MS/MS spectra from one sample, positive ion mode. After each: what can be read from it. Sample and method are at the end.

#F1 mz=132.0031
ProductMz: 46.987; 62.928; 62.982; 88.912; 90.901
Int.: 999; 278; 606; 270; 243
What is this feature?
Reads as inorganic or metal-containing ion. This scan alone may not settle the call. Estimated probability 0.75. It comes off at 157 s.

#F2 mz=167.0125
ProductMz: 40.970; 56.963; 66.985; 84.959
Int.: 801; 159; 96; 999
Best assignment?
Reads as inorganic or metal-containing ion. Estimated probability 0.80. It comes off at 158 s.

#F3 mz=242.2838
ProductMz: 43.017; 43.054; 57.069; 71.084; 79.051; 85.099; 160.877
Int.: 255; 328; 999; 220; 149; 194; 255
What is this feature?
The ion is C16H36N+. Likely class: Organonitrogen compounds. This scan alone may not settle the call. Estimated probability 0.98. It comes off at 159 s.
Assigned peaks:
  43.054: C3H7+
  57.069: C4H9+

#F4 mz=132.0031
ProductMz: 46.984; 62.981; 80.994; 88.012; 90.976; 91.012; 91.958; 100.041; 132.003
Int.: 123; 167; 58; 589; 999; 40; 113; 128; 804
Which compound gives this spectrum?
Likely salt cluster ion: C3H4NO2Na2+. This scan alone may not settle the call. Estimated probability 0.95. It comes off at 159 s.

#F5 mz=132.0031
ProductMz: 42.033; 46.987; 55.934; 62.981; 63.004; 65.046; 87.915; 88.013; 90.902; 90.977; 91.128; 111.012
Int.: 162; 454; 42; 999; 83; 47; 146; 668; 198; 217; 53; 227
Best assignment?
Reads as inorganic or metal-containing ion. Estimated probability 0.80. It comes off at 159 s.

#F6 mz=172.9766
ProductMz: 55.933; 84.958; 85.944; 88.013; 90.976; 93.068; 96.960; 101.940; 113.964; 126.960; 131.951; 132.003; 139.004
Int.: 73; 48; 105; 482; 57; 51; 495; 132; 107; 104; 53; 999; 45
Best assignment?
Reads as inorganic or metal-containing ion. This scan alone may not settle the call. Estimated probability 0.78. It comes off at 159 s.

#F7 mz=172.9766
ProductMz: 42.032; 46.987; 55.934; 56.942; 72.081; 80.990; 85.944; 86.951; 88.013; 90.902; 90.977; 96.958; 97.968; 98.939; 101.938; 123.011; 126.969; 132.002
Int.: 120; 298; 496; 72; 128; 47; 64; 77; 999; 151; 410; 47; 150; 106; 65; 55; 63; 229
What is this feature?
Reads as inorganic or metal-containing ion. Estimated probability 0.80. It comes off at 160 s.

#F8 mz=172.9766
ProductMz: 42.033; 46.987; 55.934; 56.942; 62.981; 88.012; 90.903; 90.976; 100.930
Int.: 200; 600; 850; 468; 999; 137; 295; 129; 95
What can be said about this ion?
Reads as inorganic or metal-containing ion. Estimated probability 0.80. It comes off at 160 s.

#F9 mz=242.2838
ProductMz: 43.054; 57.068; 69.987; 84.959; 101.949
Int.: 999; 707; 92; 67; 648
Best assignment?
The ion is C16H36N+. It comes off at 162 s.

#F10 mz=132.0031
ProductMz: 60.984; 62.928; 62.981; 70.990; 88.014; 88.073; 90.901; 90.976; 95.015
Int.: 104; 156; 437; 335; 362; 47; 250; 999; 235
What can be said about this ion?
Reads as inorganic or metal-containing ion. Estimated probability 0.80. It comes off at 163 s.

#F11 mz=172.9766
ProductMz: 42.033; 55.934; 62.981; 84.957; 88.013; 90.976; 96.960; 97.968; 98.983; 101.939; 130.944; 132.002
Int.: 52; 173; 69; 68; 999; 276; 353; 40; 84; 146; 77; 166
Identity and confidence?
Reads as inorganic or metal-containing ion. Estimated probability 0.80. It comes off at 163 s.

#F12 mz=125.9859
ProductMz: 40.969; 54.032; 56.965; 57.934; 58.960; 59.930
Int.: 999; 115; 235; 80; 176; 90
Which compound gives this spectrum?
Reads as inorganic or metal-containing ion. Estimated probability 0.80. It comes off at 164 s.

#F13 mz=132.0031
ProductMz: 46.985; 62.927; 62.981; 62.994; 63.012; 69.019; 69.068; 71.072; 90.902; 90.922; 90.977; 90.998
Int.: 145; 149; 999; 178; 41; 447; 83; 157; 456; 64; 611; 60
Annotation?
Reads as inorganic or metal-containing ion. This scan alone may not settle the call. Estimated probability 0.78. It comes off at 165 s.

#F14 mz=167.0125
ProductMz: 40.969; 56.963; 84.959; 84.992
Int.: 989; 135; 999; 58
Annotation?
Reads as inorganic or metal-containing ion. Estimated probability 0.80. It comes off at 166 s.

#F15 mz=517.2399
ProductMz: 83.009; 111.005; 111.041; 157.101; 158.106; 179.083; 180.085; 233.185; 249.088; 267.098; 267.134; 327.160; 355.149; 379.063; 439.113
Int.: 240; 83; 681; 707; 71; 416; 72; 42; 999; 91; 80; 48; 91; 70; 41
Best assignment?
Ion C26H38NaO9+, likely [M+Na]+ of C26H38O9; structure open. This ion alone may not settle the call. Estimated probability 0.79. It comes off at 167 s.
Assigned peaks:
  83.009: C2H4NaO2+
  111.005: C3H4NaO3+
  111.041: C4H8NaO2+
  157.101: C12H13+
  233.185: C14H26NaO+
  249.088: C15H14NaO2+
  267.098: C15H16NaO3+
  267.134: C16H20NaO2+
  327.160: C20H23O4+
  355.149: C19H24NaO5+

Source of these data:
Sample origin: Thapsia garganica
Preparation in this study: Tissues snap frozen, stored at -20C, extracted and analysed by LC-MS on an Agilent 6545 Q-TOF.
Project: Thapsia Chemical Defense
Repository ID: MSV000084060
